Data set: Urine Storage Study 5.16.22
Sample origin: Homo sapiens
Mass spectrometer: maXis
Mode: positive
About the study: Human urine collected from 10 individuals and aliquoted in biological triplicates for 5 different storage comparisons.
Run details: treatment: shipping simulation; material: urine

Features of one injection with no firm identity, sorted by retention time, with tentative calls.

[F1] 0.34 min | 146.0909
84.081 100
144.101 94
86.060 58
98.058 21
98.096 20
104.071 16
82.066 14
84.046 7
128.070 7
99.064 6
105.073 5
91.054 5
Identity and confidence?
Small ions: 104.071 C4H10NO2+, 86.060 C4H8NO+.

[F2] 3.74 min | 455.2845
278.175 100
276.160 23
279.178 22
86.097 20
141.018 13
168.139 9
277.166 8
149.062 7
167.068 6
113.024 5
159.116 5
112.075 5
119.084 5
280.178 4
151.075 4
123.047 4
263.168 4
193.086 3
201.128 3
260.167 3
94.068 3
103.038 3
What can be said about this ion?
Small ions: 159.116 C12H15+, 141.018 C6H5O4+, 113.024 C5H5O3+, 86.097 C5H12N+. Often a marker: 86.097 (leucine or isoleucine immonium); isomers are possible.

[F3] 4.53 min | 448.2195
237.148 100 C14H21O3+
238.153 12
195.137 10 C12H19O2+
179.143 6 C12H19O+
191.142 4 C13H19O+
141.018 4
196.141 3
What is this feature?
Ion C20H34NO10+, likely [M+NH4]+ of C20H30O10; structure open.

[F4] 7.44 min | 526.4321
133.086 100
327.201 54 C14H31O8+
89.059 53
177.113 28
328.207 13
239.148 10 C10H23O6+
123.040 6
195.121 6
107.069 4 C4H11O3+
283.173 4 C12H27O7+
131.068 4
178.116 4
Which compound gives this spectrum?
Tentative composition C27H60NO8+. The call may need more than this one scan.

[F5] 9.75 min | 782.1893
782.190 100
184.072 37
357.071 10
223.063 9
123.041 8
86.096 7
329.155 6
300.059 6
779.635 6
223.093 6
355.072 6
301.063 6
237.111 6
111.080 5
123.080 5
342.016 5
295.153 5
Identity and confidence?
Small ions: 123.080 C8H11O+, 86.096 C5H12N+.
